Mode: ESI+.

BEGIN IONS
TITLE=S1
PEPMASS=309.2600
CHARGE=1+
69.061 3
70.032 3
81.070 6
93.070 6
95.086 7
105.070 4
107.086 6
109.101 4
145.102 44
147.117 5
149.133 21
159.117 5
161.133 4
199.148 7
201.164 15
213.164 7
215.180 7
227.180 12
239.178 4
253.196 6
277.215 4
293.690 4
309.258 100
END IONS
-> Small ions: 149.133 C11H17+, 145.102 C11H13+, 95.086 C7H11+. No confident formula. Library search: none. Retention 319 s.

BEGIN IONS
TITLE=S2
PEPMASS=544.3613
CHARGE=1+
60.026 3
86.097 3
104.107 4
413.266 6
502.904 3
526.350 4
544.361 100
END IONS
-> Neutral losses: H2O to 526.350. Tentatively Ile-CA, CCC(C)C(NC(=O)CCC(C)C1CCC2C3C(O)CC4CC(O)CCC4(C)C3CC(O)C12C)C(=O)O or a related isomer (C30H51NO6, [M+Na]+). Class: Steroids and steroid derivatives. Retention 310 s.
Chance of each structure for C30H51NO6 [M+Na]+: 0.16 Leucocholic acid, CC(C)CC(NC(=O)CCC(C)C1CCC2C3C(O)CC4CC(O)CCC4(C)C3CC(O)C12C)C(=O)O; 0.13 Ile-CA, CCC(C)C(NC(=O)CCC(C)C1CCC2C3C(O)CC4CC(O)CCC4(C)C3CC(O)C12C)C(=O)O; 0.71 other

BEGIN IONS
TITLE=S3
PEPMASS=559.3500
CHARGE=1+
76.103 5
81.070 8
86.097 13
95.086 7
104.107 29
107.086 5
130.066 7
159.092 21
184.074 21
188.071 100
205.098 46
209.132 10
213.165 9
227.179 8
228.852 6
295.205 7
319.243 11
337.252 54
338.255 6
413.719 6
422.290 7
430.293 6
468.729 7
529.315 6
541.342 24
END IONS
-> Neutral losses: H2O to 541.342. Likely Trp-CA, CC(CCC(=O)NC(Cc1c[nH]c2ccccc12)C(=O)O)C1CCC2C3C(O)CC4CC(O)CCC4(C)C3CC(O)C12C (C35H50N2O6, [M+H-2H2O]+). Class: Steroids and steroid derivatives. Retention 310 s.
Chance of each structure for C35H50N2O6 [M+H-2H2O]+: 0.81 Trp-CA, CC(CCC(=O)NC(Cc1c[nH]c2ccccc12)C(=O)O)C1CCC2C3C(O)CC4CC(O)CCC4(C)C3CC(O)C12C; 0.19 other

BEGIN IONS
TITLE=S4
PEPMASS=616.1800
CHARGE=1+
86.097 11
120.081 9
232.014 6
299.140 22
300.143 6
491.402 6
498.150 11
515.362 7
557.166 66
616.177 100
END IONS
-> Small ions: 120.081 C8H10N+, 86.097 C5H12N+. No confident formula. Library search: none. Retention 318 s.

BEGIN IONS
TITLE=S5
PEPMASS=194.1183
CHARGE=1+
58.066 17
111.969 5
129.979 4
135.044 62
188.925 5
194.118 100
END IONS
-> Neutral losses: C3H9N to 135.044. Tentatively (4-carboxyphenyl)methyl-trimethylazanium, C[N+](C)(C)Cc1ccc(C(=O)O)cc1 (C11H16NO2, [M]+). Retention 314 s.
Chance of each structure for C11H16NO2 [M]+: 0.57 (4-carboxyphenyl)methyl-trimethylazanium, C[N+](C)(C)Cc1ccc(C(=O)O)cc1; 0.06 (3-carboxyphenyl)methyl-trimethylazanium, C[N+](C)(C)Cc1cccc(C(=O)O)c1; 0.37 other

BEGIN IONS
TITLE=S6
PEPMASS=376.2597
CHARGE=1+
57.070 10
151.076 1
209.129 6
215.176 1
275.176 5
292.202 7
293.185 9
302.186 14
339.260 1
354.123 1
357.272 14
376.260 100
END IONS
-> Likely CC(C)(C)C(=O)Nc1cc(NC(=O)C(C)(C)C)cc(NC(=O)C(C)(C)C)c1 (C21H33N3O3, [M+H]+). Retention 315 s.
Chance of each structure for C21H33N3O3 [M+H]+: 0.73 CC(C)(C)C(=O)Nc1cc(NC(=O)C(C)(C)C)cc(NC(=O)C(C)(C)C)c1; 0.27 other

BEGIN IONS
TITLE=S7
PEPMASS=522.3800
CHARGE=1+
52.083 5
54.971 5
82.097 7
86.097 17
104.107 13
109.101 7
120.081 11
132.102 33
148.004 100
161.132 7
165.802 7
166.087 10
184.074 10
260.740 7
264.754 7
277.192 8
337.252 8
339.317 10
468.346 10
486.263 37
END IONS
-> [M+H]+ of C30H51NO6; probably Leucocholic acid, CC(C)CC(NC(=O)CCC(C)C1CCC2C3C(O)CC4CC(O)CCC4(C)C3CC(O)C12C)C(=O)O or a near isomer. A better scan would help confirm this. Retention 312 s.
Chance of each structure for C30H51NO6 [M+H]+: 0.07 Leucocholic acid, CC(C)CC(NC(=O)CCC(C)C1CCC2C3C(O)CC4CC(O)CCC4(C)C3CC(O)C12C)C(=O)O; 0.05 Ile-CA, CCC(C)C(NC(=O)CCC(C)C1CCC2C3C(O)CC4CC(O)CCC4(C)C3CC(O)C12C)C(=O)O; 0.05 CC(CCC(=O)NCCCCCC(=O)O)C1CCC2C3C(O)CC4CC(O)CCC4(C)C3CC(O)C12C; 0.03 CCC(C)C(NC(=O)CCC(C)C1CCC2C3CC(O)C4CC(O)CCC4(C)C3CC(O)C12C)C(=O)O; 0.03 COC(=O)C(NC(=O)CCC(C)C1CCC2C3C(O)CC4CC(O)CCC4(C)C3CC(O)C12C)C(C)C; 0.77 other

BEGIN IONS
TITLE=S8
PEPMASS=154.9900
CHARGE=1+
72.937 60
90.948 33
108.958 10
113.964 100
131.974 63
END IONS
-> Likely inorganic or metal-containing ion. Retention 308 s.

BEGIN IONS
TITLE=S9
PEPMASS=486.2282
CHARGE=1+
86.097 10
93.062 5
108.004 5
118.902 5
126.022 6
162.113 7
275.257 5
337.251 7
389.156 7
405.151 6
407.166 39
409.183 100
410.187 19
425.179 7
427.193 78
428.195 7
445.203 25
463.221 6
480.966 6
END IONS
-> Small ions: 162.113 C7H16NO3+, 86.097 C5H12N+. No confident formula. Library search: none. Retention 304 s.

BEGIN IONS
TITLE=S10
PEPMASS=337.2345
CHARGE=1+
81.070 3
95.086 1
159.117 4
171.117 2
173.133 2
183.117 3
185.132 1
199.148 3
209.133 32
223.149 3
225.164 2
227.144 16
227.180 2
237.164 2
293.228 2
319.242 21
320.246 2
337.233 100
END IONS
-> Small ions: 81.070 C6H9+. No confident formula. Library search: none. Retention 313 s.

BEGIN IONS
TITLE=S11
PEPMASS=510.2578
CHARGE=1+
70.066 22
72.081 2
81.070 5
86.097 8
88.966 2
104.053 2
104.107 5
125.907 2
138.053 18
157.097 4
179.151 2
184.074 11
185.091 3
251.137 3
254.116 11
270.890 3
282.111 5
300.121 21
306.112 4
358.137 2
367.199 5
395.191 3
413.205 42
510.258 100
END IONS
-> Ion C26H37N3NaO6+, likely [M+Na]+ of C26H37N3O6; structure open. Retention 309 s.

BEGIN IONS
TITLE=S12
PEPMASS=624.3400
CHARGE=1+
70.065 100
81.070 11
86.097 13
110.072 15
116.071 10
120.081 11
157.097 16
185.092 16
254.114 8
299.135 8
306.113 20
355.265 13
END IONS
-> Small ions: 110.072 C5H8N3+, 86.097 C5H12N+, 70.065 C4H8N+. No confident formula. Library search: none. Retention 303 s.

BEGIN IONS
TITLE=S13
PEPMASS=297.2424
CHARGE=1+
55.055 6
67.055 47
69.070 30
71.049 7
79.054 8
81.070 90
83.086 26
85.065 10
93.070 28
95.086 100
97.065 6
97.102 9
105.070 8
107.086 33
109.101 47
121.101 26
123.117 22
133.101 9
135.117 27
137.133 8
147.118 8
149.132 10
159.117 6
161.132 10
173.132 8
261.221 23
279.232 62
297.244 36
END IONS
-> Neutral losses: H2O to 279.232, 2 H2O to 261.221. A weak lead: FA 18:1;O2, C18H34O4, [M+H-H2O]+. Retention 313 s.

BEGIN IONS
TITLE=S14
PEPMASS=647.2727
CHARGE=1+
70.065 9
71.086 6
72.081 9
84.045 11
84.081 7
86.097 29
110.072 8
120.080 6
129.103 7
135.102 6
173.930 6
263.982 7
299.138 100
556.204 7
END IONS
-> Small ions: 86.097 C5H12N+, 84.045 C4H6NO+, 70.065 C4H8N+. No confident formula. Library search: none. Retention 319 s.

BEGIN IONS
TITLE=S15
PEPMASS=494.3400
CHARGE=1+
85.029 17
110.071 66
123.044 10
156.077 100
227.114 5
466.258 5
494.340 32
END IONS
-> Small ions: 156.077 C6H10N3O2+, 110.071 C5H8N3+, 85.029 C4H5O2+. No confident formula. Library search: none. Retention 314 s.

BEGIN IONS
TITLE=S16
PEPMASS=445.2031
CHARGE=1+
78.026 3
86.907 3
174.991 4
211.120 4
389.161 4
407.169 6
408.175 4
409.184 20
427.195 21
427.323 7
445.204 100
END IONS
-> Best ion formula, uncertain: C28H30ClN2O+. A better scan would help confirm this. Retention 315 s.

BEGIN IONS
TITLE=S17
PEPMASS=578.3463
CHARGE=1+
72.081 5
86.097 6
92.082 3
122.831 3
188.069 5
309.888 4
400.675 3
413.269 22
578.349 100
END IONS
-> [M+Na]+ of C33H49NO6; probably Phe-CA, CC(CCC(=O)NC(Cc1ccccc1)C(=O)O)C1CCC2C3C(O)CC4CC(O)CCC4(C)C3CC(O)C12C or a near isomer. Class: Steroids and steroid derivatives. A better scan would help confirm this. Retention 316 s.

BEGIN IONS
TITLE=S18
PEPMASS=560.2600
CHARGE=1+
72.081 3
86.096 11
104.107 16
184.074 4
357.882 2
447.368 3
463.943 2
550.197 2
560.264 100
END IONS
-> Small ions: 104.107 C5H14NO+, 86.096 C5H12N+, 72.081 C4H10N+. Ranked ion formulas (unconfirmed): C28H38N3O9+ (score 0.09, explains 65%). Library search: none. Retention 305 s.

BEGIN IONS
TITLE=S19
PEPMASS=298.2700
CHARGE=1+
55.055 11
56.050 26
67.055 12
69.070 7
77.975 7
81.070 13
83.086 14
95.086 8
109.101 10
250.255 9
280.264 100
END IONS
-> Small ions: 83.086 C6H11+, 81.070 C6H9+, 56.050 C3H6N+. No confident formula. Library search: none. Retention 322 s.

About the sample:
Sample origin: Mus musculus
Instrument: Q Exactive
Material: jejunum
Method: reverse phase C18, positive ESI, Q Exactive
Extract: methanol-water (1:1)
Dataset: ABX 3D Mouse Plates 1-16
